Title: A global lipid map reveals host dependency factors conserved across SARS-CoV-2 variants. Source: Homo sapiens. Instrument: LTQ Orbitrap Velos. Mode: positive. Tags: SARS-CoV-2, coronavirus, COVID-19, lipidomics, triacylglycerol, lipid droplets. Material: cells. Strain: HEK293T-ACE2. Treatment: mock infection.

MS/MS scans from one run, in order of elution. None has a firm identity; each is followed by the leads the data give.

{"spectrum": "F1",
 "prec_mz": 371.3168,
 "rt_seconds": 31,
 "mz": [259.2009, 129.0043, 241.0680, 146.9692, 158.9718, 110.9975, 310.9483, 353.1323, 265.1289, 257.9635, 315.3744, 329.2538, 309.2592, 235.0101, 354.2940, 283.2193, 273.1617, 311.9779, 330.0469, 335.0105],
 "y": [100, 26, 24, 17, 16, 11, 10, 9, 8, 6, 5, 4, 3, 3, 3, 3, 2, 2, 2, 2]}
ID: Best ion formula, uncertain: C22H43O4+. This scan alone may not settle the call. Some main peaks are unassigned, so the spectrum may be mixed.

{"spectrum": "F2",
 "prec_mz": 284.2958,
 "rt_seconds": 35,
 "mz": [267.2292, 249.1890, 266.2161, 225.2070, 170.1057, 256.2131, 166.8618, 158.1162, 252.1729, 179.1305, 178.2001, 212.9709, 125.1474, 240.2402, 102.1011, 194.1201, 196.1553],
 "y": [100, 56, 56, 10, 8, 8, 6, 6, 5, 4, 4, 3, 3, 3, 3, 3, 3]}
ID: Best ion formula, uncertain: C18H38NO+. This scan alone may not settle the call. Some main peaks are unassigned, so the spectrum may be mixed.

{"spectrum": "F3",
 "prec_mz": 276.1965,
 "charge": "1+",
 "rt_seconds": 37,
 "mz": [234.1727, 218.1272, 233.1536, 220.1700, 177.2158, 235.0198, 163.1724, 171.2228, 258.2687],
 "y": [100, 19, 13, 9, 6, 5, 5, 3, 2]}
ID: Best ion formula, uncertain: C17H26NO2+. This scan alone may not settle the call. Some main peaks are unassigned, so the spectrum may be mixed.

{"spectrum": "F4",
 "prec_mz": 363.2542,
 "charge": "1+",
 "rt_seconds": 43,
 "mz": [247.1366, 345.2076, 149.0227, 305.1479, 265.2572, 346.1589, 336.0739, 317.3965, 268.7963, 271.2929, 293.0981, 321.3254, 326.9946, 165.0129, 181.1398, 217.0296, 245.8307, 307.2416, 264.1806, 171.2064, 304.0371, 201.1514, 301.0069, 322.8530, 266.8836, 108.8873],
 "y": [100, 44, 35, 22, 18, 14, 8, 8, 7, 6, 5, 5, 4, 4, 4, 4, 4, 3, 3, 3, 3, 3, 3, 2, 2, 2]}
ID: Best ion formula, uncertain: C22H35O4+. This scan alone may not settle the call. Some main peaks are unassigned, so the spectrum may be mixed.

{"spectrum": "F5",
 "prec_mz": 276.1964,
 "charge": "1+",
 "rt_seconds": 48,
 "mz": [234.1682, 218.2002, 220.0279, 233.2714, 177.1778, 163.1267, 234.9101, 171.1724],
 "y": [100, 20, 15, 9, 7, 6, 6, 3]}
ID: Best ion formula, uncertain: C17H26NO2+. Some main peaks are unassigned, so the spectrum may be mixed.

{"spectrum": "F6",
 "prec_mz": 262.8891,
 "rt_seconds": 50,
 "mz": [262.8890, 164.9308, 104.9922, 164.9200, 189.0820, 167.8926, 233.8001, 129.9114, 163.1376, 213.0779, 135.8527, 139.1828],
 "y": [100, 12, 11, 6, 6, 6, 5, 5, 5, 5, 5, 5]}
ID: Reads as inorganic or metal-containing ion. This scan alone may not settle the call. Estimated probability 0.78.

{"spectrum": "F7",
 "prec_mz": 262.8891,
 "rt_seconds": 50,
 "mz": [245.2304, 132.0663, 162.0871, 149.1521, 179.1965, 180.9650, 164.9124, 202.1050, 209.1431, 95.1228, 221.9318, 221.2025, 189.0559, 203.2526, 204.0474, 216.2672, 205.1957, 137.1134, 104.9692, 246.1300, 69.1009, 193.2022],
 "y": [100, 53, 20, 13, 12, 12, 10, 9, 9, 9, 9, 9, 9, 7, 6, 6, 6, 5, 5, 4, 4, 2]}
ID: Reads as inorganic or metal-containing ion. This scan alone may not settle the call. Estimated probability 0.78.

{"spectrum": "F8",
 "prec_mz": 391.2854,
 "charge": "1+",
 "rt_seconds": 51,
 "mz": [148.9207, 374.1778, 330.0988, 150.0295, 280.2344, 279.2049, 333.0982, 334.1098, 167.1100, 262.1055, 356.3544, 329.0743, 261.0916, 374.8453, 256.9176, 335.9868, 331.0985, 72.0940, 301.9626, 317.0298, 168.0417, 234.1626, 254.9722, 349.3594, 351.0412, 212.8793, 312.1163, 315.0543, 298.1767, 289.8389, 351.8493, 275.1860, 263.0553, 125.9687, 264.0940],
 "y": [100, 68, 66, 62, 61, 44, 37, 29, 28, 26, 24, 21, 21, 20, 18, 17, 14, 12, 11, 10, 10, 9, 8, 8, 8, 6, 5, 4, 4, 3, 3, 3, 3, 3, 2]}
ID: Best ion formula, uncertain: C24H39O4+. This scan alone may not settle the call. Some main peaks are unassigned, so the spectrum may be mixed.

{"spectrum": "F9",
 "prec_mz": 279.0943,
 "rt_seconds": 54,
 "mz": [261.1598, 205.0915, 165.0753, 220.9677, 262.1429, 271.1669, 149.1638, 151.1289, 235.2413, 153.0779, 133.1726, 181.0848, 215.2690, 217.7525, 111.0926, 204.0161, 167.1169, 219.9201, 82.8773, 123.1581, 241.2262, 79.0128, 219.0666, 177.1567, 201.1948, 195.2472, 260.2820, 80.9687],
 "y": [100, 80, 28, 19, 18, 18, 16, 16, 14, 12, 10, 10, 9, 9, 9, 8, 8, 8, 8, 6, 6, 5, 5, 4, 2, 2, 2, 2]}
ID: Small ions: 111.0926 C6H11N2+.

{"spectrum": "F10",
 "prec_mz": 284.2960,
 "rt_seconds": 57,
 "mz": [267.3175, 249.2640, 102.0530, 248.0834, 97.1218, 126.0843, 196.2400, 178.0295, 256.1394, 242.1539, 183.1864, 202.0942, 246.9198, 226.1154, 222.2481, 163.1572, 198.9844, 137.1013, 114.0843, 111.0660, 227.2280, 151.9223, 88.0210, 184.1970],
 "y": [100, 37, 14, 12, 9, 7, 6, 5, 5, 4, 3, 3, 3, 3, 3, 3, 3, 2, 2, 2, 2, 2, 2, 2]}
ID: Best ion formula, uncertain: C18H38NO+. This scan alone may not settle the call. Some main peaks are unassigned, so the spectrum may be mixed.

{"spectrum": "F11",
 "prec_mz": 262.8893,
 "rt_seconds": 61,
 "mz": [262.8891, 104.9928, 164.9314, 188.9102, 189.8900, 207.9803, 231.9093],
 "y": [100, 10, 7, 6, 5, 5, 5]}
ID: Reads as inorganic or metal-containing ion. Estimated probability 0.65.

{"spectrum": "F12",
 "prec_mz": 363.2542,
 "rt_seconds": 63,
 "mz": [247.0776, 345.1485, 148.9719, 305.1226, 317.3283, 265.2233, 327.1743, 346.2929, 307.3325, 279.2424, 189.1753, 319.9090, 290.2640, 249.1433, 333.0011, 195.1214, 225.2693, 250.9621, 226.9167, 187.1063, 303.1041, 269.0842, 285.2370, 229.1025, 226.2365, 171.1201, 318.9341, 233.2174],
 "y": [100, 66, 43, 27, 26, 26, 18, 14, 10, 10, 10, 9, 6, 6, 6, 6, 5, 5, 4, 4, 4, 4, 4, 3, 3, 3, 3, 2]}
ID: The ion is C22H35O4+. This scan alone may not settle the call. Some main peaks are unassigned, so the spectrum may be mixed.

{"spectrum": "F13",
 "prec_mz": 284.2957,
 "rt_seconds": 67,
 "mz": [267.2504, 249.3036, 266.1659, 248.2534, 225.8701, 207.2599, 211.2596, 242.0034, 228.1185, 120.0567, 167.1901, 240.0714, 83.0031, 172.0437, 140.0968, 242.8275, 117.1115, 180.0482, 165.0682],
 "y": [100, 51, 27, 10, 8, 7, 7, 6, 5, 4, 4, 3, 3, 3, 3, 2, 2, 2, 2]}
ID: Best ion formula, uncertain: C18H38NO+. Some main peaks are unassigned, so the spectrum may be mixed.

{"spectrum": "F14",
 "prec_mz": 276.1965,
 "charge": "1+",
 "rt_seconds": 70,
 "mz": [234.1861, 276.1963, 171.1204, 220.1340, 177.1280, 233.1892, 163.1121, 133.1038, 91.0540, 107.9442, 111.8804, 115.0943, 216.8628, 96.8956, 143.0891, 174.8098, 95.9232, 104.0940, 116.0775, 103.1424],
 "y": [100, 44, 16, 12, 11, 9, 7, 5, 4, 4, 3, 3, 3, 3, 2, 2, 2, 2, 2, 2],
 "annotation": ["C15H24NO+ (loss of C2H2O)", "precursor", "", "C13H18NO2+ (loss of C4H8)", "C12H17O+ (loss of C5H9NO)", "", "C11H15O+ (loss of C6H11NO)", "", "C7H7+ (loss of C10H19NO2)", "", "", "", "", "", "", "", "", "", "", ""]}
ID: Best ion formula, uncertain: C17H26NO2+. This scan alone may not settle the call. Estimated probability 0.69.

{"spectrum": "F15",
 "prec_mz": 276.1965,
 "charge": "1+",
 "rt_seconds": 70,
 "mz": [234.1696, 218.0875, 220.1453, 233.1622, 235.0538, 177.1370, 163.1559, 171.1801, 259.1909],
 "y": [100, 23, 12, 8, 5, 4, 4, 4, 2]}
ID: Best ion formula, uncertain: C17H26NO2+. This scan alone may not settle the call. Some main peaks are unassigned, so the spectrum may be mixed.

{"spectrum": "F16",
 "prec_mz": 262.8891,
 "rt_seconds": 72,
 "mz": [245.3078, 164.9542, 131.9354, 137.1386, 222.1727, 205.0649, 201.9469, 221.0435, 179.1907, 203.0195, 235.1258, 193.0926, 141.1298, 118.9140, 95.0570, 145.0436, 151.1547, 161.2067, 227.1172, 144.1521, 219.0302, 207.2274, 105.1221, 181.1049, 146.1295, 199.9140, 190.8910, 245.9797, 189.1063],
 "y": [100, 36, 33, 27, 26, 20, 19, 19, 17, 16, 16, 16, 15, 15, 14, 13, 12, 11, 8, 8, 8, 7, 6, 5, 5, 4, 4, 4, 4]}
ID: Reads as inorganic or metal-containing ion. This scan alone may not settle the call. Estimated probability 0.78.
